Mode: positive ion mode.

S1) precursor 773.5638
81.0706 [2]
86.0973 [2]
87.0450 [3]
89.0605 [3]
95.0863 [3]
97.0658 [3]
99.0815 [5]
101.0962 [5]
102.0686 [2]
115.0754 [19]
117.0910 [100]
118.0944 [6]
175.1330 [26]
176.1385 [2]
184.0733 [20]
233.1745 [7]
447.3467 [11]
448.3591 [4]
[M+H]+ of C39H80O14; best candidate, uncertain: CC(O)COC(C)COC(C)COC(C)COC(C)COC(C)COC(C)COC(C)COC(C)COC(C)COC(C)COC(C)COC(C)CO. Likely class: Organooxygen compounds. RT = 304 s.
Candidates for C39H80O14 [M+H]+, with the chance of each: CC(O)COC(C)COC(C)COC(C)COC(C)COC(C)COC(C)COC(C)COC(C)COC(C)COC(C)COC(C)COC(C)CO (64%); something else (36%)
Peak formulas, by exact mass: 233.1745: C12H25O4+; 184.0733: C9H12O4+•; 175.1330: C9H19O3+; 117.0910: C6H13O2+; 115.0754: C6H11O2+; 101.0962: C6H13O+

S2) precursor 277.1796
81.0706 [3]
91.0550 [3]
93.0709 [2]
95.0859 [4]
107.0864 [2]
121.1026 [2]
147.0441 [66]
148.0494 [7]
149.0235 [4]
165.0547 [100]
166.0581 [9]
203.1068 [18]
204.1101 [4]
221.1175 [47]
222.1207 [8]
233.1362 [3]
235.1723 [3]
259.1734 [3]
[M+H]+ of C17H24O3; best candidate, uncertain: 3,5-Di-tert-butyl-4-hydroxycinnamic acid, (E)-, CC(C)(C)c1cc(C=CC(=O)O)cc(C(C)(C)C)c1O. Likely class: Cinnamic acids and derivatives. RT = 304 s.
Candidates for C17H24O3 [M+H]+, with the chance of each: 3,5-Di-tert-butyl-4-hydroxycinnamic acid, (E)-, CC(C)(C)c1cc(C=CC(=O)O)cc(C(C)(C)C)c1O (69%); 6,8-ditert-butyl-2-hydroxy-2,3-dihydrochromen-4-one, CC(C)(C)c1cc2c(c(C(C)(C)C)c1)OC(O)CC2=O (4%); something else (27%)
Peak formulas, by exact mass: 221.1175: C13H17O3+ (C4H8 lost); 203.1068: C13H15O2+ (C4H10O lost); 165.0547: C9H9O3+; 149.0235: C8H5O3+; 147.0441: C9H7O2+

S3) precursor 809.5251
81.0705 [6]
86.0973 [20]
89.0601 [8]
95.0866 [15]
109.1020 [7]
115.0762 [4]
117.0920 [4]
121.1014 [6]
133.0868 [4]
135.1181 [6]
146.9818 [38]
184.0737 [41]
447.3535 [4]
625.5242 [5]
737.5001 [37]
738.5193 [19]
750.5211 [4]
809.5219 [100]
Low-mass fragments fit 133.0868 C6H13O3+, 121.1014 C9H13+, 115.0762 C6H11O2+, 109.1020 C8H13+, 89.0601 C4H9O2+, 86.0973 C5H12N+, 81.0705 C6H9+. Often a marker: 89.0601 (polyethylene glycol unit); isomers are possible. RT = 306 s

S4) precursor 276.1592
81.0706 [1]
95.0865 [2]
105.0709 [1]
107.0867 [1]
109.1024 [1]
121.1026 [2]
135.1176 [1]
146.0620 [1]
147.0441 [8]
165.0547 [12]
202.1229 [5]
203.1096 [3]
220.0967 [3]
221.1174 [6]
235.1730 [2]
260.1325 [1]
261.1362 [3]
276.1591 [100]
Neutral losses: C4H8 to 220.0967. Candidate ion formulas, none certain: C16H22NO3+ (score 0.71, explains 65%). If right, neutral C16H21NO3, [M+H]+. Under C16H22NO3+: fragment formulas: 221.1174 C13H17O3+, 220.0967 C12H14NO3+, 202.1229 C13H16NO+, 165.0547 C9H9O3+, 147.0441 C9H7O2+, 135.1176 C10H15+, 105.0709 C8H9+, 95.0865 C7H11+, 81.0706 C6H9+. RT = 307 s

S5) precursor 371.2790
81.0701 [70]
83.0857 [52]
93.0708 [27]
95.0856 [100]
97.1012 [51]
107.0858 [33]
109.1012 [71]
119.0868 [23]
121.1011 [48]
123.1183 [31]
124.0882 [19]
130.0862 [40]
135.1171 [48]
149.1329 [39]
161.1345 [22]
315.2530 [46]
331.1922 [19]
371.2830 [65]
Low-mass fragments fit 149.1329 C11H17+, 135.1171 C10H15+, 121.1011 C9H13+, 109.1012 C8H13+, 107.0858 C8H11+, 97.1012 C7H13+, 95.0856 C7H11+, 93.0708 C7H9+, 83.0857 C6H11+, 81.0701 C6H9+. RT = 308 s

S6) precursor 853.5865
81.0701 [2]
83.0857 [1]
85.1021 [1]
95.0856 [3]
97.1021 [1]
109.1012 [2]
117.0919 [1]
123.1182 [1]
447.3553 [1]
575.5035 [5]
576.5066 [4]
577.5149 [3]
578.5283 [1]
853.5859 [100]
Ion formula C42H86NaO15+; adduct and structure open. Likely class: Organooxygen compounds. Another ion of the same compound would help confirm this. RT = 310 s.
Peak formulas, by exact mass: 853.5859: precursor; 577.5149: C35H70NaO4+; 117.0919: C6H13O2+; 109.1012: C8H13+; 97.1021: C7H13+; 95.0856: C7H11+; 85.1021: C6H13+; 83.0857: C6H11+; 81.0701: C6H9+

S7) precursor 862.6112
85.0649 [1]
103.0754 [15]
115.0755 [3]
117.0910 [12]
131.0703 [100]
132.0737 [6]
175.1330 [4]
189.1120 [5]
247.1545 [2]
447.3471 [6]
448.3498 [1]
Best ion formula, uncertain: C42H88NO16+. RT = 310 s.
Candidates for C42H84O16 [M+NH4]+, with the chance of each: CC(O)COC(C)COC(C)COC(C)COC(C)COC(C)COC(C)COC(C)COC(C)COC(C)COC(C)COC(C)COC(C)COC(C)C(=O)O (in silico) (8%); CC(O)COC(C)COC(C)COC(C)COC(C)COC(C)COC(C)COC(C)COC(C)COC(C)COC(C)COC(C)COC(C)COCCC(=O)O (5%); something else (87%)
Peak formulas, by exact mass: 447.3471: C28H47O4+; 189.1120: C9H17O4+; 131.0703: C6H11O3+; 117.0910: C6H13O2+; 103.0754: C5H11O2+

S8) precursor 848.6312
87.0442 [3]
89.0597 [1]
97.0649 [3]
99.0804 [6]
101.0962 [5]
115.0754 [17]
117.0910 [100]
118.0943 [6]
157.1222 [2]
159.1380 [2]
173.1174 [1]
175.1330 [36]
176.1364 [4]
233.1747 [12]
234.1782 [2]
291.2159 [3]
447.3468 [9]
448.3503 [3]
[M+NH4]+ of C42H86O15, probably CC(O)COC(C)COC(C)COC(C)COC(C)COC(C)COC(C)COC(C)COC(C)COC(C)COC(C)COC(C)COC(C)COC(C)CO. Likely class: Organooxygen compounds. RT = 311 s.
Candidates for C42H86O15 [M+NH4]+, with the chance of each: CC(O)COC(C)COC(C)COC(C)COC(C)COC(C)COC(C)COC(C)COC(C)COC(C)COC(C)COC(C)COC(C)COC(C)CO (78%); something else (22%)
Peak formulas, by exact mass: 447.3468: C28H47O4+; 233.1747: C12H25O4+; 175.1330: C9H19O3+; 117.0910: C6H13O2+; 115.0754: C6H11O2+; 101.0962: C6H13O+; 99.0804: C6H11O+

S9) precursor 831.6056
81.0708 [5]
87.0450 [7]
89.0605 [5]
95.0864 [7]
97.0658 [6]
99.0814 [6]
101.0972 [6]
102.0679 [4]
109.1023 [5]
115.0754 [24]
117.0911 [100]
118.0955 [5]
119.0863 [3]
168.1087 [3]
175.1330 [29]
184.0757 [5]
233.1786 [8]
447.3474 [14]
[M+H]+ of C42H86O15, probably CC(O)COC(C)COC(C)COC(C)COC(C)COC(C)COC(C)COC(C)COC(C)COC(C)COC(C)COC(C)COC(C)COC(C)CO. RT = 312 s.
Candidates for C42H86O15 [M+H]+, with the chance of each: CC(O)COC(C)COC(C)COC(C)COC(C)COC(C)COC(C)COC(C)COC(C)COC(C)COC(C)COC(C)COC(C)COC(C)CO (71%); OCCCOCCCOCCCOCCCOCCCOCCCOCCCOCCCOCCCOCCCOCCCOCCCOCCCOCCCO (3%); something else (26%)
Peak formulas, by exact mass: 447.3474: C28H47O4+; 175.1330: C9H19O3+; 117.0911: C6H13O2+; 115.0754: C6H11O2+; 99.0814: C6H11O+; 97.0658: C6H9O+; 95.0864: C7H11+; 89.0605: C4H9O2+; 87.0450: C4H7O2+; 81.0708: C6H9+

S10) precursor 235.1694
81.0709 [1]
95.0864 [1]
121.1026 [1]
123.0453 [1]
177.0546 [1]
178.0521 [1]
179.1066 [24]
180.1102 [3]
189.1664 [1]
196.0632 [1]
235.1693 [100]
Likely formula C15H22O2 ([M+H]+, ion C15H23O2+). This scan alone may not settle the call. RT = 312 s.
Peak formulas, by exact mass: 235.1693: precursor; 179.1066: C11H15O2+ (C4H8 lost); 95.0864: C7H11+

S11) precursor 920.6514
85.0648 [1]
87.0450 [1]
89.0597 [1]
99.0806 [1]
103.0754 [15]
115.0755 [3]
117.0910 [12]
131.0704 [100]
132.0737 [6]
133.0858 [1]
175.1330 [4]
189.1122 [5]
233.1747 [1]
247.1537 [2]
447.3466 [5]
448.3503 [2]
Best ion formula, uncertain: C45H94NO17+. RT = 316 s.
Candidates for C45H90O17 [M+NH4]+, with the chance of each: CC(O)COC(C)COC(C)COC(C)COC(C)COC(C)COC(C)COC(C)COC(C)COC(C)COC(C)COC(C)COC(C)COC(C)COC(C)C(=O)O (in silico) (12%); CC(O)COC(C)COC(C)COC(C)COC(C)COC(C)COC(C)COC(C)COC(C)COC(C)COC(C)COC(C)COC(C)COC(C)COCCC(=O)O (5%); something else (83%)
Peak formulas, by exact mass: 447.3466: C28H47O4+; 189.1122: C9H17O4+; 175.1330: C9H19O3+; 131.0704: C6H11O3+; 117.0910: C6H13O2+; 103.0754: C5H11O2+

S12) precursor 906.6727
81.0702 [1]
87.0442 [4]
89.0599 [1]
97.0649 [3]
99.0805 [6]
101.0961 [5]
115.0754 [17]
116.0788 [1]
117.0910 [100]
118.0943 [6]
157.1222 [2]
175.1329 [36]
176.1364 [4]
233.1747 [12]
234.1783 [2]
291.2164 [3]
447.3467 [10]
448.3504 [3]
[M+NH4]+ of C45H92O16, probably CC(O)COC(C)COC(C)COC(C)COC(C)COC(C)COC(C)COC(C)COC(C)COC(C)COC(C)COC(C)COC(C)COC(C)COC(C)CO. Likely class: Organooxygen compounds. RT = 317 s.
Candidates for C45H92O16 [M+NH4]+, with the chance of each: CC(O)COC(C)COC(C)COC(C)COC(C)COC(C)COC(C)COC(C)COC(C)COC(C)COC(C)COC(C)COC(C)COC(C)COC(C)CO (77%); something else (23%)
Peak formulas, by exact mass: 447.3467: C28H47O4+; 233.1747: C12H25O4+; 175.1329: C9H19O3+; 117.0910: C6H13O2+; 115.0754: C6H11O2+; 101.0961: C6H13O+; 99.0805: C6H11O+

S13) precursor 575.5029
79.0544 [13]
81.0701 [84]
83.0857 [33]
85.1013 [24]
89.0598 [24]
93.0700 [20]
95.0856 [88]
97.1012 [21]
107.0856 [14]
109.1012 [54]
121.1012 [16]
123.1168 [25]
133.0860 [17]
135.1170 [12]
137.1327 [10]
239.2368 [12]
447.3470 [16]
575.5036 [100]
Likely formula C37H68O5 ([M+H-H2O]+, ion C37H67O4+). RT = 319 s.
Peak formulas, by exact mass: 575.5036: precursor; 447.3470: C28H47O4+; 239.2368: C16H31O+; 137.1327: C10H17+; 135.1170: C10H15+; 123.1168: C9H15+; 121.1012: C9H13+; 109.1012: C8H13+; 107.0856: C8H11+; 97.1012: C7H13+; 95.0856: C7H11+; 93.0700: C7H9+; 85.1013: C6H13+; 83.0857: C6H11+; 81.0701: C6H9+; 79.0544: C6H7+

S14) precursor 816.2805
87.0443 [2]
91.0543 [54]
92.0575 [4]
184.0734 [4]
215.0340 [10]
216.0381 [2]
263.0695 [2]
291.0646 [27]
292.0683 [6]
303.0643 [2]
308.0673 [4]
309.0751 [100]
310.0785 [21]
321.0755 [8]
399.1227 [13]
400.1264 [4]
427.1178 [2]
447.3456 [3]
Best ion formula, uncertain: C50H42NO10+. RT = 319 s.
Candidates for C50H38O10 [M+NH4]+, with the chance of each: O=C(Cc1ccccc1)Oc1c(OC(=O)Cc2ccccc2)c(-c2ccc(O)cc2)c(OC(=O)Cc2ccccc2)c(OC(=O)Cc2ccccc2)c1-c1ccc(O)cc1 (45%); something else (55%)
Peak formulas, by exact mass: 399.1227: C25H19O5+; 321.0755: C19H13O5+; 309.0751: C18H13O5+; 291.0646: C18H11O4+; 215.0340: C12H7O4+; 91.0543: C7H7+

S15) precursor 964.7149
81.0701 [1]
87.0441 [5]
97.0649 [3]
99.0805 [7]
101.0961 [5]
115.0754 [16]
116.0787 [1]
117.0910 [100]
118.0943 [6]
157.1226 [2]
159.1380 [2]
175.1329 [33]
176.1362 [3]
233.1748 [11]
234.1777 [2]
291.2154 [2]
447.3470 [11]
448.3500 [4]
[M+NH4]+ of C48H98O17, probably CC(O)COC(C)COC(C)COC(C)COC(C)COC(C)COC(C)COC(C)COC(C)COC(C)COC(C)COC(C)COC(C)COC(C)COC(C)COC(C)CO. Likely class: Organooxygen compounds. RT = 322 s.
Candidates for C48H98O17 [M+NH4]+, with the chance of each: CC(O)COC(C)COC(C)COC(C)COC(C)COC(C)COC(C)COC(C)COC(C)COC(C)COC(C)COC(C)COC(C)COC(C)COC(C)COC(C)CO (75%); something else (25%)
Peak formulas, by exact mass: 447.3470: C28H47O4+; 233.1748: C12H25O4+; 175.1329: C9H19O3+; 117.0910: C6H13O2+; 115.0754: C6H11O2+; 101.0961: C6H13O+; 99.0805: C6H11O+; 87.0441: C4H7O2+

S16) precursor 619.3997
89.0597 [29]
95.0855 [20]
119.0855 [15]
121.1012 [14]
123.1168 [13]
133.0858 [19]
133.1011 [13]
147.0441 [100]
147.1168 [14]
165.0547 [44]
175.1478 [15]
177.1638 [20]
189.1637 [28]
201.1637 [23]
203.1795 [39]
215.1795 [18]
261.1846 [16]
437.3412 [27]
Tentatively 3-O-cis-Coumaroylmaslinic acid, CC1(C)CCC2(C(=O)O)CCC3(C)C(=CCC4C5(C)CC(O)C(OC(=O)C=Cc6ccc(O)cc6)C(C)(C)C5CCC43C)C2C1 or a related isomer (C39H54O6, [M+H]+). Likely class: Prenol lipids. RT = 329 s.
Candidates for C39H54O6 [M+H]+, with the chance of each: 3-O-cis-Coumaroylmaslinic acid, CC1(C)CCC2(C(=O)O)CCC3(C)C(=CCC4C5(C)CC(O)C(OC(=O)C=Cc6ccc(O)cc6)C(C)(C)C5CCC43C)C2C1 (17%); CC1CCC2(C(=O)O)CCC3(C)C(=CCC4C5(C)CC(O)C(OC(=O)C=Cc6ccc(O)cc6)C(C)(C)C5CCC43C)C2C1C (9%); something else (74%)
Peak formulas, by exact mass: 437.3412: C30H45O2+; 261.1846: C17H25O2+; 215.1795: C16H23+; 203.1795: C15H23+; 201.1637: C15H21+; 189.1637: C14H21+; 177.1638: C13H21+; 175.1478: C13H19+; 165.0547: C9H9O3+; 147.1168: C11H15+; 147.0441: C9H7O2+; 133.1011: C10H13+; 123.1168: C9H15+; 121.1012: C9H13+; 119.0855: C9H11+; 95.0855: C7H11+

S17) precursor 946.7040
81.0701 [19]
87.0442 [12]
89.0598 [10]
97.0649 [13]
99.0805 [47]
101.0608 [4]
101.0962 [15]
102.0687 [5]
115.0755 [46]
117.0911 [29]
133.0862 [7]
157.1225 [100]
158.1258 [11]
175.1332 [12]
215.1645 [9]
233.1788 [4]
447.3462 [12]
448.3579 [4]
Best ion formula, uncertain: C48H100NO16+. RT = 343 s.
Candidates for C48H96O16 [M+NH4]+, with the chance of each: C=CCOCC(C)OCC(C)OCC(C)OCC(C)OCC(C)OCC(C)OCC(C)OCC(C)OCC(C)OCC(C)OCC(C)OCC(C)OCC(C)OCC(C)OCC(C)O (in silico) (10%); C=CCOC(C)COC(C)COC(C)COC(C)COC(C)COC(C)COC(C)COC(C)COC(C)COC(C)COC(C)COC(C)COC(C)COC(C)COC(C)CO (in silico) (4%); something else (86%)
Peak formulas, by exact mass: 448.3579: C31H46NO+; 447.3462: C28H47O4+; 215.1645: C12H23O3+; 175.1332: C9H19O3+; 157.1225: C9H17O2+; 133.0862: C6H13O3+; 117.0911: C6H13O2+; 115.0755: C6H11O2+; 101.0962: C6H13O+; 99.0805: C6H11O+; 97.0649: C6H9O+; 89.0598: C4H9O2+; 87.0442: C4H7O2+; 81.0701: C6H9+

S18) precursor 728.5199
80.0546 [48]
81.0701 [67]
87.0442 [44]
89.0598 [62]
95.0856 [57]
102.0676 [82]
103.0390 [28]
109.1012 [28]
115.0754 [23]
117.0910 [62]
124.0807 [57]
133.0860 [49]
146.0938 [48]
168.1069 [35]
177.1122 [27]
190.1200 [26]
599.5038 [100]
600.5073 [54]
Best ion formula, uncertain: C40H75NO8P+. This scan alone may not settle the call. RT = 345 s.
Peak formulas, by exact mass: 599.5038: C39H67O4+; 117.0910: C6H13O2+; 115.0754: C6H11O2+; 109.1012: C8H13+; 103.0390: C4H7O3+; 95.0856: C7H11+; 87.0442: C4H7O2+; 81.0701: C6H9+

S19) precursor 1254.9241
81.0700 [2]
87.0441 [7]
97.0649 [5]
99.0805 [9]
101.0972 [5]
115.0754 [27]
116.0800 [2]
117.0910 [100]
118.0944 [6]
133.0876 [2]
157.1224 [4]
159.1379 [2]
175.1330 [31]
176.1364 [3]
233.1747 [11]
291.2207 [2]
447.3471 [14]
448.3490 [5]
[M+NH4]+ of C63H128O22, probably CC(O)COC(C)COC(C)COC(C)COC(C)COC(C)COC(C)COC(C)COC(C)COC(C)COC(C)COC(C)COC(C)COC(C)COC(C)COC(C)COC(C)COC(C)COC(C)COC(C)COC(C)CO. RT = 349 s.
Candidates for C63H128O22 [M+NH4]+, with the chance of each: CC(O)COC(C)COC(C)COC(C)COC(C)COC(C)COC(C)COC(C)COC(C)COC(C)COC(C)COC(C)COC(C)COC(C)COC(C)COC(C)COC(C)COC(C)COC(C)COC(C)COC(C)CO (76%); something else (24%)
Peak formulas, by exact mass: 447.3471: C28H47O4+; 233.1747: C12H25O4+; 175.1330: C9H19O3+; 117.0910: C6H13O2+; 115.0754: C6H11O2+; 99.0805: C6H11O+; 97.0649: C6H9O+; 87.0441: C4H7O2+

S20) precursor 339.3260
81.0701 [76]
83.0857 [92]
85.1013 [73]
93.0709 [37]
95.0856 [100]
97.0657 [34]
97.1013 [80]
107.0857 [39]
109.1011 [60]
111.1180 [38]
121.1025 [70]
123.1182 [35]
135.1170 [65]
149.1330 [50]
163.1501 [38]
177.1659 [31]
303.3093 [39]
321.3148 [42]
Tentatively the lipid FA 18:1 ester of butanol (C22H42O2, [M+H]+). RT = 349 s.
Peak formulas, by exact mass: 321.3148: C22H41O+ (H2O lost); 149.1330: C11H17+; 135.1170: C10H15+; 109.1011: C8H13+; 107.0857: C8H11+; 97.1013: C7H13+; 97.0657: C6H9O+; 95.0856: C7H11+; 93.0709: C7H9+; 85.1013: C6H13+; 83.0857: C6H11+; 81.0701: C6H9+

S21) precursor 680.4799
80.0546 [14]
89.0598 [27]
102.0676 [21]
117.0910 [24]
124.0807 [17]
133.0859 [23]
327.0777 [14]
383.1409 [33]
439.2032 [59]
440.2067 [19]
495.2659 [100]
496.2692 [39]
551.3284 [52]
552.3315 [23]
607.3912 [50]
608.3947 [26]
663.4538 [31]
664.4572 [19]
[M+NH4]+ of C42H63O4P, probably Tris(2,4-di-tert-butylphenyl)phosphate, CC(C)(C)c1ccc(OP(=O)(Oc2ccc(C(C)(C)C)cc2C(C)(C)C)Oc2ccc(C(C)(C)C)cc2C(C)(C)C)c(C(C)(C)C)c1. Likely class: Organic phosphoric acids and derivatives. RT = 352 s.
Candidates for C42H63O4P [M+NH4]+, with the chance of each: Tris(2,4-di-tert-butylphenyl)phosphate, CC(C)(C)c1ccc(OP(=O)(Oc2ccc(C(C)(C)C)cc2C(C)(C)C)Oc2ccc(C(C)(C)C)cc2C(C)(C)C)c(C(C)(C)C)c1 (81%); something else (19%)
Peak formulas, by exact mass: 663.4538: C42H64O4P+ (NH3 lost); 607.3912: C38H56O4P+ (C4H11N lost); 551.3284: C34H48O4P+; 495.2659: C30H40O4P+; 439.2032: C26H32O4P+; 383.1409: C22H24O4P+; 327.0777: C18H16O4P+

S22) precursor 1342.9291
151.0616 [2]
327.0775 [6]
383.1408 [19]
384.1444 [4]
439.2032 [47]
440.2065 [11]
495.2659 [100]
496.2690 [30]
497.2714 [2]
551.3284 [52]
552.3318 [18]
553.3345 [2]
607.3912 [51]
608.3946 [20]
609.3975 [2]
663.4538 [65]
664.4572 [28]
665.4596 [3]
Best ion formula, uncertain: C84H130NO8P2+. Another ion of the same compound would help confirm this. Much of the strong signal is not assigned to this ion. RT = 356 s

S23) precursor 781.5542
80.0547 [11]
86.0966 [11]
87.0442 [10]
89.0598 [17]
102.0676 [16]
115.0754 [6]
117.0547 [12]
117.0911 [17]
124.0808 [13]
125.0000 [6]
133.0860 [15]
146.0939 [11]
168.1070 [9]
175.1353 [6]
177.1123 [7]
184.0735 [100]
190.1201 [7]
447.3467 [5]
Low-mass fragments fit 117.0547 C5H9O3+, 89.0598 C4H9O2+, 87.0442 C4H7O2+, 86.0966 C5H12N+. Often a marker: 89.0598 (polyethylene glycol unit); isomers are possible. RT = 362 s

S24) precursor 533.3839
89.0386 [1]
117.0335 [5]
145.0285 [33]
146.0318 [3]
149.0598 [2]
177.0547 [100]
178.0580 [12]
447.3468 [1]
[M+H]+ of C32H52O6; probably COc1cc(C=CC(=O)OCCCCCCCCCCCCCCCCCCCCCC(=O)O)ccc1O or a near isomer. Likely class: Cinnamic acids and derivatives. RT = 362 s.
Candidates for C32H52O6 [M+H]+, with the chance of each: COc1cc(C=CC(=O)OCCCCCCCCCCCCCCCCCCCCCC(=O)O)ccc1O (71%); something else (29%)
Peak formulas, by exact mass: 177.0547: C10H9O3+; 145.0285: C9H5O2+; 117.0335: C8H5O+

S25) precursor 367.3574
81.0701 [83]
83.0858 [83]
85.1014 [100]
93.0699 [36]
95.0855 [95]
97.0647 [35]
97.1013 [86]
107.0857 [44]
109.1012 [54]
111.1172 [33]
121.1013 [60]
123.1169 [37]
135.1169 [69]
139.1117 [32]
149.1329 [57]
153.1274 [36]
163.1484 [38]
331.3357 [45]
Tentatively the lipid FA 24:1 (C24H46O2, [M+H]+). RT = 364 s.
Peak formulas, by exact mass: 331.3357: C24H43+ (2 H2O lost); 163.1484: C12H19+; 153.1274: C10H17O+; 149.1329: C11H17+; 139.1117: C9H15O+; 135.1169: C10H15+; 123.1169: C9H15+; 121.1013: C9H13+; 111.1172: C8H15+; 109.1012: C8H13+; 107.0857: C8H11+; 97.1013: C7H13+; 97.0647: C6H9O+; 95.0855: C7H11+; 93.0699: C7H9+; 85.1014: C6H13+; 83.0858: C6H11+; 81.0701: C6H9+

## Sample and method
Sample origin: Zea mays
Instrument: Q-Exactive
Preparation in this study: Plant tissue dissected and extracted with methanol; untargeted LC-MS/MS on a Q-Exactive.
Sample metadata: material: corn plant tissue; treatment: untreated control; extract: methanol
Title: Corn-Bacillus Interaction V
MassIVE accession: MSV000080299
